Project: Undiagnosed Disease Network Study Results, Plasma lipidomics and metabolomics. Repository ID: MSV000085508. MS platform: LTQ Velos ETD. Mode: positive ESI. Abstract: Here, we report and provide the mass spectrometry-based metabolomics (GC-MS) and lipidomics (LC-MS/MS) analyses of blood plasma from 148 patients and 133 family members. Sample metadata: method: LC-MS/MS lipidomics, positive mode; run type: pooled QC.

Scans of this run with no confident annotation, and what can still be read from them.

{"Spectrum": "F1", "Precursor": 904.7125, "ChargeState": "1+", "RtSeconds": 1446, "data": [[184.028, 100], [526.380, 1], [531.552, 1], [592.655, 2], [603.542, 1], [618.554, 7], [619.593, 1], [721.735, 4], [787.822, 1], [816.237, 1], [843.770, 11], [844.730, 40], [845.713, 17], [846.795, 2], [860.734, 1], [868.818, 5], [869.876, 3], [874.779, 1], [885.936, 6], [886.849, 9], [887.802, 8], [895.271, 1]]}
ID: Probably PC O-46:6, C54H98NO7P, as [M+H]+. A better scan would help confirm this. Confidence 0.71.

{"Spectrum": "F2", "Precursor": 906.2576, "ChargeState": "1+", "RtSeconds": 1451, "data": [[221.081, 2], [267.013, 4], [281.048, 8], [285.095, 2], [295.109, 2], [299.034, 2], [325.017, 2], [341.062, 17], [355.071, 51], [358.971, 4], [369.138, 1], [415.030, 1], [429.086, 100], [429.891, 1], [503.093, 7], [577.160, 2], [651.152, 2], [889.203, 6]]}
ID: Likely siloxane background ion. A better scan would help confirm this. Confidence 0.93.

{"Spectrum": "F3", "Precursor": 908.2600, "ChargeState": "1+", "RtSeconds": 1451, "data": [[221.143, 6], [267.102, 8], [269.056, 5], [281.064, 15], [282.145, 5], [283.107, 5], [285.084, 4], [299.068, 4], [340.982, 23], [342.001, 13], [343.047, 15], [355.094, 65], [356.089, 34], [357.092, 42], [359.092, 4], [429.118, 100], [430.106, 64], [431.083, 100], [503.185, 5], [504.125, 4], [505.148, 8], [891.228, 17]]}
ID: Likely siloxane background ion. A better scan would help confirm this. Confidence 0.93.

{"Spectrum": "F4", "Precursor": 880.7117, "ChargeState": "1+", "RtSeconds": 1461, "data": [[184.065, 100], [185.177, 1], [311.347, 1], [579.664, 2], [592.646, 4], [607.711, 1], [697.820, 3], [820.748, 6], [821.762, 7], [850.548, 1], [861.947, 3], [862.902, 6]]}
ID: Ion formula probably C52H99NO7P+. A better scan would help confirm this. Confidence 0.84.

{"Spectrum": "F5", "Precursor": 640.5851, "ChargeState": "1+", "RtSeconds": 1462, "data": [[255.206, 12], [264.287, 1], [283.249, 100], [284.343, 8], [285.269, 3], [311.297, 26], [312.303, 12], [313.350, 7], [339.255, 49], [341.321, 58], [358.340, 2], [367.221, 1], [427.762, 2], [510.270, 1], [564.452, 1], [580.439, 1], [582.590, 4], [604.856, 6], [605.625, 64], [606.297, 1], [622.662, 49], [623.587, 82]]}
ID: Composition C39H78NO5+; not identified further. A better scan would help confirm this.

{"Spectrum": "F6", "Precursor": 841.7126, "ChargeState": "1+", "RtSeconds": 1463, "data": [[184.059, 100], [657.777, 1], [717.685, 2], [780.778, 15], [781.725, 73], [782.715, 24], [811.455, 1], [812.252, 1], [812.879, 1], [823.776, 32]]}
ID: Ion formula probably C49H98N2O6P+. A better scan would help confirm this.

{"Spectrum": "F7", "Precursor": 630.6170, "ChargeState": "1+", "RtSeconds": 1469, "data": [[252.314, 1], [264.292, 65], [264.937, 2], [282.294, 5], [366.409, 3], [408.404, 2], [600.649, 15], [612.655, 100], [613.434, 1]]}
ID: Composition C42H80NO2+; not identified further. A better scan would help confirm this. Much of the strong signal is not assigned to this ion.

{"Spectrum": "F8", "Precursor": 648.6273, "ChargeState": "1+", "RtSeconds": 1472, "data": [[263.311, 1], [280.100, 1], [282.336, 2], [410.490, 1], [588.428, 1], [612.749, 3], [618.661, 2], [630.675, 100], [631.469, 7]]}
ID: Composition C42H82NO3+; not identified further. A better scan would help confirm this. Much of the strong signal is not assigned to this ion.

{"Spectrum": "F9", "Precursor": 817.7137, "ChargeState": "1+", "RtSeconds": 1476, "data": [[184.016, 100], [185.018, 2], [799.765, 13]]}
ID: Ion formula probably C47H98N2O6P+. Confidence 0.64.

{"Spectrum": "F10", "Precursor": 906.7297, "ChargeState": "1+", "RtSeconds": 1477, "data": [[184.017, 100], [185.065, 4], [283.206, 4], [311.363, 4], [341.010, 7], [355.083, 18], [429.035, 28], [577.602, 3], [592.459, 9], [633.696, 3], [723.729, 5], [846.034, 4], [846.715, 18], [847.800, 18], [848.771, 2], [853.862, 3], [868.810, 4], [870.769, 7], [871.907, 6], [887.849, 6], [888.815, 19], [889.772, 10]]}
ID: Ion formula probably C54H101NO7P+. A better scan would help confirm this.

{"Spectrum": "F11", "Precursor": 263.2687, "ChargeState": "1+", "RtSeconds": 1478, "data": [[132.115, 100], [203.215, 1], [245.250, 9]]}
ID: Ion formula probably C14H35N2O2+. A better scan would help confirm this. Confidence 0.73.

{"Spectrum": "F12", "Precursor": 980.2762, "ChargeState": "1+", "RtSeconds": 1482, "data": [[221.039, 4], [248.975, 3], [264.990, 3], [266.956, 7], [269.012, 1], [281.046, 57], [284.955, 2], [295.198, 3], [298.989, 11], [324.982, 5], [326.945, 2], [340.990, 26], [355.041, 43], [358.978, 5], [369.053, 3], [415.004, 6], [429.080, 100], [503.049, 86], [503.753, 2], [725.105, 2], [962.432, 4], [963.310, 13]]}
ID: Likely siloxane background ion. A better scan would help confirm this. Confidence 0.93.

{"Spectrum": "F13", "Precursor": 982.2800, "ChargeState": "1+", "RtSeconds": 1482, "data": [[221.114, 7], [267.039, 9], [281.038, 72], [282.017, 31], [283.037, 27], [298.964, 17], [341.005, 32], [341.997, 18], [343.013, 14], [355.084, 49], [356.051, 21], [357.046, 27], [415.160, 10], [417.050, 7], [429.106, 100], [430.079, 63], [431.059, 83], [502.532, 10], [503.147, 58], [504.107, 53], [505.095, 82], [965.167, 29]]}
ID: Ion formula probably C43H52NO25+. A better scan would help confirm this. Confidence 0.78.

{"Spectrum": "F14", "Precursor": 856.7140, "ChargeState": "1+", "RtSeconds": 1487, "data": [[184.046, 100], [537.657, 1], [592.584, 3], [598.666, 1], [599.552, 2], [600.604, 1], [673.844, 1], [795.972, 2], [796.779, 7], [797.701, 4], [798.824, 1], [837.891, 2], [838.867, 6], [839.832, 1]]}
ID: Composition C50H99NO7P+; not identified further. A better scan would help confirm this.

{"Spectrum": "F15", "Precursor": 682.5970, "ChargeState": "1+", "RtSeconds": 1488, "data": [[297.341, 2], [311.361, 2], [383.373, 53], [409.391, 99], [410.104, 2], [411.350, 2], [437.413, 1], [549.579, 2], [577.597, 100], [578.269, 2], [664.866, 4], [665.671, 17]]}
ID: Composition C41H80NO6+; not identified further. A better scan would help confirm this.

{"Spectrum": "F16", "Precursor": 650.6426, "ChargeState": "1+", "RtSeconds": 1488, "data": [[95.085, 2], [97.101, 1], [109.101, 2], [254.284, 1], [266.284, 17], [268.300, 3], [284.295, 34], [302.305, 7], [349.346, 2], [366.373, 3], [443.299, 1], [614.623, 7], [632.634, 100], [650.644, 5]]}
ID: Neutral losses: H2O to 632.634. Tentatively the lipid Cer 42:1;O2 (C42H83NO3, [M+H]+). Confidence 0.67.

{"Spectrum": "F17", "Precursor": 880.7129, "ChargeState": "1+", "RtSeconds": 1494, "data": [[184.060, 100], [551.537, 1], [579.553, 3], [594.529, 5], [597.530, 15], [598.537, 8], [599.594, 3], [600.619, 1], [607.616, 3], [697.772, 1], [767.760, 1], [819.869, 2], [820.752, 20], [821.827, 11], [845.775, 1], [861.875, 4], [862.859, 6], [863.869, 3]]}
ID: Tentatively the lipid PC O-44:4 (C52H98NO7P, [M+H]+). A better scan would help confirm this. Confidence 0.68.

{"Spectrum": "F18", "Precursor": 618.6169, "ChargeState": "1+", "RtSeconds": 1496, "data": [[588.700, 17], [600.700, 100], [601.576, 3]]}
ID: Likely inorganic or metal-containing ion. A better scan would help confirm this. Confidence 0.78.

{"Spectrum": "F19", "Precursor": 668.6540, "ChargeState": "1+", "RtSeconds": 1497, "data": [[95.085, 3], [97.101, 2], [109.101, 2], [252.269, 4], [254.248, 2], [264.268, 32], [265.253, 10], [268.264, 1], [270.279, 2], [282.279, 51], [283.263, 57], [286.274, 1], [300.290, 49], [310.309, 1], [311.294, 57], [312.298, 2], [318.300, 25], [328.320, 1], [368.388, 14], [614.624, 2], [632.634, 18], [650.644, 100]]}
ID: Neutral losses: H2O to 650.644, 2 H2O to 632.634. Probably Cer 42:0;O3, C42H85NO4, as [M+H]+. Confidence 0.75.

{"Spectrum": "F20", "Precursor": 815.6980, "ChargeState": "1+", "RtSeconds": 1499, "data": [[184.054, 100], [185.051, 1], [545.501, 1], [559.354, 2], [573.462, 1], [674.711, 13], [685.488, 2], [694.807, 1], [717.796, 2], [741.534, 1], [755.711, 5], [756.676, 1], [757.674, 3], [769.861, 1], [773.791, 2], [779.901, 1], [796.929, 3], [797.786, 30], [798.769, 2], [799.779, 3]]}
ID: Ion formula probably C47H96N2O6P+. A better scan would help confirm this.

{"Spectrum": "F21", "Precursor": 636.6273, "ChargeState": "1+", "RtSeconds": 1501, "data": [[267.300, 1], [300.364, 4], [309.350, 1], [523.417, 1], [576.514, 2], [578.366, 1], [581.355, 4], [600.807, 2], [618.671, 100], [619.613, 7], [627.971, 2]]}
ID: Likely inorganic or metal-containing ion. Confidence 0.80.

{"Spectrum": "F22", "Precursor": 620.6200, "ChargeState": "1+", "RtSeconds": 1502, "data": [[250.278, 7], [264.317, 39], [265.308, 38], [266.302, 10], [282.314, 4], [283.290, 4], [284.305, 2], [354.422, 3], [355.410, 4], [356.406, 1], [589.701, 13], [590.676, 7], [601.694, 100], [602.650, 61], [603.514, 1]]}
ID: Likely inorganic or metal-containing ion. A better scan would help confirm this. Confidence 0.78.
